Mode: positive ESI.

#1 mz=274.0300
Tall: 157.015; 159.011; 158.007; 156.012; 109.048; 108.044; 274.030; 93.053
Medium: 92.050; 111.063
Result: Tentative formulas, best first: C10H13NO4PS+, score 0.09. Retention time: 126 s.

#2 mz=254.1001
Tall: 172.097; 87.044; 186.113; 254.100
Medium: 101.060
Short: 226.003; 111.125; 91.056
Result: [M+Na]+ of C10H17NO5; best candidate, uncertain: 2-[acetyl(2-acetyloxyethyl)amino]ethyl acetate, CC(=O)OCCN(CCOC(C)=O)C(C)=O. Likely class: Carboxylic acids and derivatives. Retention time: 130 s.
Possible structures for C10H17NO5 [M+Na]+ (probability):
2-[acetyl(2-acetyloxyethyl)amino]ethyl acetate, CC(=O)OCCN(CCOC(C)=O)C(C)=O, p=65%
something else, p=35%
Annotated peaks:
87.044 C4H7O2+ (loss of C6H10NNaO3)
101.060 C5H9O2+ (loss of C5H8NNaO3)
172.097 C8H14NO3+ (loss of C2H3NaO2)
186.113 C9H16NO3+ (loss of CHNaO2)
254.100 C10H17NNaO5+ (precursor)

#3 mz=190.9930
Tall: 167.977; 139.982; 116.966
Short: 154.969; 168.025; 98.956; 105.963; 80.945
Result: Reads as inorganic or metal-containing ion. Retention time: 135 s.

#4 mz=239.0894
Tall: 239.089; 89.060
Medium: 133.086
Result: [M+Na]+ of C10H16O5; best candidate, uncertain: Lactone G (AA-DEG), O=C1CCCCC(=O)OCCOCCO1. This ion alone may not settle the call. Retention time: 137 s.
Annotated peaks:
89.060 C4H9O2+ (loss of C6H7NaO3)
133.086 C6H13O3+ (loss of C4H3NaO2)
239.089 C10H16NaO5+ (precursor)

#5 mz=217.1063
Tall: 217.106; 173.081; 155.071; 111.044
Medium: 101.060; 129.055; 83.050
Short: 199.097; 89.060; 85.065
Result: [M+H]+ of C10H16O5; a weak lead is Lactone G (AA-DEG), O=C1CCCCC(=O)OCCOCCO1 or something close to it. Retention time: 138 s.
Possible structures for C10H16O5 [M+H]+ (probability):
Lactone G (AA-DEG), O=C1CCCCC(=O)OCCOCCO1, p=48%
something else, p=52%
Annotated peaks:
83.050 C5H7O+ (loss of C5H10O4)
85.065 C5H9O+ (loss of C5H8O4)
89.060 C4H9O2+ (loss of C6H8O3)
101.060 C5H9O2+ (loss of C5H8O3)
111.044 C6H7O2+ (loss of C4H10O3)
129.055 C6H9O3+ (loss of C4H8O2)
155.071 C8H11O3+ (loss of C2H6O2)
173.081 C8H13O4+ (loss of C2H4O)
199.097 C10H15O4+ (loss of H2O)
217.106 C10H17O5+ (precursor)

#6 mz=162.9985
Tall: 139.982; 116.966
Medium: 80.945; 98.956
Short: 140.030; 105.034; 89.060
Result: Reads as inorganic or metal-containing ion. Retention time: 139 s.

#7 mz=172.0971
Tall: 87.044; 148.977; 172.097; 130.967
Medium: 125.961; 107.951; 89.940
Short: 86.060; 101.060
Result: Best ion formula, uncertain: C8H14NO3+. The call may need more than this one scan. Retention time: 140 s.

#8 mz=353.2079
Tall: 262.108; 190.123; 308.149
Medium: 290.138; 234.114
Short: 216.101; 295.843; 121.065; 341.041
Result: Losses from the precursor: C2H7N to 308.149. Tentative formulas, best first: C18H29N2O5+, score 0.11. Retention time: 142 s.

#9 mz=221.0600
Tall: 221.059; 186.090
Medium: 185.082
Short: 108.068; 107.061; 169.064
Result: Losses from the precursor: HCl to 185.082. Tentative formulas, best first: C10H10ClN4+, score 0.20. Retention time: 143 s.

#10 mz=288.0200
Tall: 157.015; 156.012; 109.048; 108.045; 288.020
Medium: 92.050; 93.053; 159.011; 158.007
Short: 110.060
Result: [M+H]+ of C10H10ClN3O3S; best candidate, uncertain: Cc1onc(NS(=O)(=O)c2ccc(N)cc2)c1Cl. Retention time: 144 s.
Possible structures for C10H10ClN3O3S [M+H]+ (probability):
Cc1onc(NS(=O)(=O)c2ccc(N)cc2)c1Cl, p=65%
something else, p=35%
Annotated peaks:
92.050 C6H6N+ (loss of C4H5ClN2O3S)
108.045 C6H6NO+ (loss of C4H5ClN2O2S)
110.060 C6H8NO+ (loss of C4H3ClN2O2S)
156.012 C6H6NO2S+ (loss of C4H5ClN2O)
159.011 C6H7O3S+ (loss of C4H4ClN3)
288.020 C10H11ClN3O3S+ (precursor)

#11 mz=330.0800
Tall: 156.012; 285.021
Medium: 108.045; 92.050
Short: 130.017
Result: Tentative formulas, best first: C17H16NO4S+, score 0.51. Top candidate: [M+H]+ of C17H15NO4S. Under C17H16NO4S+: fragment formulas: 285.021 C15H9O4S+, 156.012 C6H6NO2S+, 108.045 C6H6NO+, 92.050 C6H6N+. Retention time: 144 s.

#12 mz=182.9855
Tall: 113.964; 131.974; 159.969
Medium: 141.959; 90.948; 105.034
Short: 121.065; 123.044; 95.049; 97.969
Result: Reads as inorganic or metal-containing ion. Retention time: 151 s.

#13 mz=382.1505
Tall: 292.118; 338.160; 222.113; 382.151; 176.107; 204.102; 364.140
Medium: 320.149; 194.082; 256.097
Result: C18H24NO8+; most likely C18H23NO8 as [M+H]+. No structure assigned. Retention time: 153 s.
Annotated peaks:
176.107 C11H14NO+
194.082 C10H12NO3+ (loss of C8H12O5)
204.102 C12H14NO2+ (loss of C6H10O6)
222.113 C12H16NO3+ (loss of C6H8O5)
256.097 C15H14NO3+ (loss of C3H10O5)
292.118 C15H18NO5+ (loss of C3H6O3)
320.149 C17H22NO5+ (loss of CH2O3)
338.160 C17H24NO6+ (loss of CO2)
364.140 C18H22NO7+ (loss of H2O)
382.151 C18H24NO8+ (precursor)

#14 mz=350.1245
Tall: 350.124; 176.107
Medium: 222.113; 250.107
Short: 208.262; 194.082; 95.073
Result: Tentative formulas, best first: C17H20NO7+, score 0.54. Under C17H20NO7+: assigned ions: 250.107 C13H16NO4+, 222.113 C12H16NO3+, 194.082 C10H12NO3+, 176.107 C11H14NO+. Retention time: 153 s.

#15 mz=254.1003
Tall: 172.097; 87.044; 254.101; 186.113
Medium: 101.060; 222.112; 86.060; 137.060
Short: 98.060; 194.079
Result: [M+Na]+ of C10H17NO5; best candidate, uncertain: 2-[acetyl(2-acetyloxyethyl)amino]ethyl acetate, CC(=O)OCCN(CCOC(C)=O)C(C)=O. Likely class: Carboxylic acids and derivatives. Retention time: 153 s.
Possible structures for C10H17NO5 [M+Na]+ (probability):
2-[acetyl(2-acetyloxyethyl)amino]ethyl acetate, CC(=O)OCCN(CCOC(C)=O)C(C)=O, p=63%
something else, p=37%
Annotated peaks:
86.060 C4H8NO+ (loss of C6H9NaO4)
87.044 C4H7O2+ (loss of C6H10NNaO3)
98.060 C5H8NO+ (loss of C5H9NaO4)
101.060 C5H9O2+ (loss of C5H8NNaO3)
137.060 C8H9O2+ (loss of C2H8NNaO3)
172.097 C8H14NO3+ (loss of C2H3NaO2)
186.113 C9H16NO3+ (loss of CHNaO2)
194.079 C8H13NNaO3+ (loss of C2H4O2)
254.101 C10H17NNaO5+ (precursor)

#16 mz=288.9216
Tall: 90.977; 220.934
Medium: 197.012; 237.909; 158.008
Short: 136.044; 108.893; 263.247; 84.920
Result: Reads as inorganic or metal-containing ion. Retention time: 155 s.

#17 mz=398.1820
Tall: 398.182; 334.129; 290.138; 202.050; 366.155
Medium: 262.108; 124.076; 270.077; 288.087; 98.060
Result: Losses from the precursor: CH4O to 366.155. Retention time: 156 s.

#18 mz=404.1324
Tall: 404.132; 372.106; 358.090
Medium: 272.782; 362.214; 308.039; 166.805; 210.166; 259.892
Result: C18H23NNaO8+; most likely C18H23NO8 as [M+Na]+. No structure assigned. This ion alone may not settle the call. Retention time: 156 s.
Annotated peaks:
358.090 C16H17NNaO7+ (loss of C2H6O)
372.106 C17H19NNaO7+ (loss of CH4O)
404.132 C18H23NNaO8+ (precursor)

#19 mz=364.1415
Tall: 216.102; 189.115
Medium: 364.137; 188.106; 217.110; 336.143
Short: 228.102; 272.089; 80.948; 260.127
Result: Tentative formulas, best first: C18H22NO7+, score 0.18. Retention time: 158 s.

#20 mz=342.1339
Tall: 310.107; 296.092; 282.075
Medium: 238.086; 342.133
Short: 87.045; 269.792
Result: Best ion formula, uncertain: C19H20NO5+. Retention time: 158 s.
Annotated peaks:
238.086 C15H12NO2+ (loss of C4H8O3)
282.075 C16H12NO4+ (loss of C3H8O)
296.092 C17H14NO4+ (loss of C2H6O)
310.107 C18H16NO4+ (loss of CH4O)
342.133 C19H20NO5+ (precursor)

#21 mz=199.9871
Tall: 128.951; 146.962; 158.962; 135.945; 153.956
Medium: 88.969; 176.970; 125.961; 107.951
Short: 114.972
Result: Reads as inorganic or metal-containing ion. Retention time: 163 s.

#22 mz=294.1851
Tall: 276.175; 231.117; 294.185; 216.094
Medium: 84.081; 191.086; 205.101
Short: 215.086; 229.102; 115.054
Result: [M+H]+ of C20H23NO, probably E-10-Hydroxyamitriptyline, CN(C)CCC=C1c2ccccc2CC(O)c2ccccc21. Likely class: Dibenzocycloheptenes. Retention time: 164 s.
Possible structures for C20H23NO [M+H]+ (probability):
E-10-Hydroxyamitriptyline, CN(C)CCC=C1c2ccccc2CC(O)c2ccccc21, p=74%
CN(C)CCCC1(O)C=c2ccccc2=Cc2ccccc21, p=4%
CN(C)CCCC1(O)c2ccccc2C=Cc2ccccc21, p=4%
something else, p=18%
Annotated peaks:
84.081 C5H10N+
191.086 C15H11+ (loss of C5H13NO)
205.101 C16H13+ (loss of C4H11NO)
216.094 C17H12+•
231.117 C18H15+ (loss of C2H9NO)
276.175 C20H22N+ (loss of H2O)
294.185 C20H24NO+ (precursor)

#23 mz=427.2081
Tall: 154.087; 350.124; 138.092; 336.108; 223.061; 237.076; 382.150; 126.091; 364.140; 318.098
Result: Losses from the precursor: C2H7N to 382.150. Retention time: 165 s.

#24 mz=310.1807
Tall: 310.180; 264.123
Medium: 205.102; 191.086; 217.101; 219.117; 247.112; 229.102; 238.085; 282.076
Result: Ion formula C20H24NO2+; adduct and structure open. Retention time: 165 s.
Annotated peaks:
191.086 C15H11+ (loss of C5H13NO2)
205.102 C16H13+ (loss of C4H11NO2)
217.101 C17H13+ (loss of C3H11NO2)
219.117 C17H15+ (loss of C3H9NO2)
229.102 C18H13+ (loss of C2H11NO2)
238.085 C15H12NO2+ (loss of C5H12)
247.112 C18H15O+ (loss of C2H9NO)
310.180 C20H24NO2+ (precursor)

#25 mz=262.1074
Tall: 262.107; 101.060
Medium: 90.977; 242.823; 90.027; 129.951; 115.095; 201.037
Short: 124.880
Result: Best ion formula, uncertain: C14H16NO4+. Retention time: 168 s.
Annotated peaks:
101.060 C5H9O2+ (loss of C9H7NO2)
262.107 C14H16NO4+ (precursor)

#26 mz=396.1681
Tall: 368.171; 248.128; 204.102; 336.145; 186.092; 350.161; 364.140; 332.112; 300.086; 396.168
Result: C19H26NO8+; most likely C19H25NO8 as [M+H]+. No structure assigned. Retention time: 168 s.
Annotated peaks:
186.092 C12H12NO+
204.102 C12H14NO2+ (loss of C7H12O6)
248.128 C14H18NO3+ (loss of C5H8O5)
300.086 C16H14NO5+ (loss of C3H12O3)
332.112 C17H18NO6+ (loss of C2H8O2)
336.145 C17H22NO6+ (loss of C2H4O2)
350.161 C18H24NO6+ (loss of CH2O2)
364.140 C18H22NO7+ (loss of CH4O)
368.171 C18H26NO7+ (loss of CO)
396.168 C19H26NO8+ (precursor)

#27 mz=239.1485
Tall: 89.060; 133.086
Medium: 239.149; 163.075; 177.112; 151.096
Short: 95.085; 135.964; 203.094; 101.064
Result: Likely pentaethylene glycol, OCCOCCOCCOCCOCCO or a close isomer (C10H22O6, [M+H]+). Likely class: Organooxygen compounds. Retention time: 169 s.
Possible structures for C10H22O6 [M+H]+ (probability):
pentaethylene glycol, OCCOCCOCCOCCOCCO, p=44%
something else, p=56%
Annotated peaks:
89.060 C4H9O2+ (loss of C6H14O4)
95.085 C7H11+ (loss of C3H12O6)
133.086 C6H13O3+ (loss of C4H10O3)
151.096 C6H15O4+ (loss of C4H8O2)
177.112 C8H17O4+ (loss of C2H6O2)
239.149 C10H23O6+ (precursor)

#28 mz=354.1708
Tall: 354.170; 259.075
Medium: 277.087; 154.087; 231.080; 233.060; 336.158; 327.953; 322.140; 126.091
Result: Tentative formulas, best first: C21H24NO4+, score 0.92. Top candidate: [M+H]+ of C21H23NO4. Under C21H24NO4+: fragments: 336.158 C21H22NO3+, 277.087 C18H13O3+, 259.075 C18H11O2+, 154.087 C8H12NO2+, 126.091 C7H12NO+. Retention time: 172 s.

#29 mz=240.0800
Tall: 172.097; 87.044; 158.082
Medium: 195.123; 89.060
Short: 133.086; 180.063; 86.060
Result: No confident match or formula. Retention time: 173 s.

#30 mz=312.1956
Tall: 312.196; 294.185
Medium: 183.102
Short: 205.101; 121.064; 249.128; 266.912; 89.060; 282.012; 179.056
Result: Best ion formula, uncertain: C20H26NO2+. Retention time: 173 s.
Possible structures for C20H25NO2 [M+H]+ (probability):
Spiradine A, C=C1CC23CC4(O)C5C6(C)CCCC57C(C2CC1C(=O)C37)N4C6, p=12%
something else, p=88%
Annotated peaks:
121.064 C8H9O+ (loss of C12H17NO)
249.128 C18H17O+ (loss of C2H9NO)
294.185 C20H24NO+ (loss of H2O)
312.196 C20H26NO2+ (precursor)

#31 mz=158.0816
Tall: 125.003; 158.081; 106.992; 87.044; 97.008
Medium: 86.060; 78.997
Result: Best ion formula, uncertain: C7H12NO3+. Some main peaks are unassigned, so the spectrum may be mixed. Retention time: 176 s.

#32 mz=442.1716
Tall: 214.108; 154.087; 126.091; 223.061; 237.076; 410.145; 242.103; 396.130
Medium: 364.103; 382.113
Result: Losses from the precursor: CH4O to 410.145, C2H6O to 396.130. Tentative formulas, best first: C20H28NO10+, score 0.80. Under C20H28NO10+: fragment formulas: 410.145 C19H24NO9+, 396.130 C18H22NO9+, 382.113 C17H20NO9+, 364.103 C17H18NO8+, 242.103 C11H16NO5+, 237.076 C12H13O5+, 223.061 C11H11O5+, 214.108 C10H16NO4+, 154.087 C8H12NO2+, 126.091 C7H12NO+. Retention time: 179 s.

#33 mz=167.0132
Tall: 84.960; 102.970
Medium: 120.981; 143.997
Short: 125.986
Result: Reads as inorganic or metal-containing ion. Retention time: 179 s.

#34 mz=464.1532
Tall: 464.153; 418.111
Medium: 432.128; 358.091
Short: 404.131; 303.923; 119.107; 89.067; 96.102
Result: Losses from the precursor: CH4O to 432.128, C2H6O to 418.111, C2H4O2 to 404.131. Tentative formulas, best first: C20H27NNaO10+, score 0.29; C26H26NO5S+, score 0.12. Retention time: 179 s.

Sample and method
Instrument: Q-Exactive
Preparation in this study: Q-Exactive LC-MS/MS with collision energy 15 or stepped; HPLC fractions of extract re-analysed.
Study design: Non-targeted MS/MS screening of natural products from the methanotroph Methylobacter tundripaludum. Wild type, a knockout mutant and 15N-labelled cultures were analysed, along with chromatographic fractions for structure elucidation.
Run type: pooled QC
Dataset: Methylobacter Natural Product Discovery
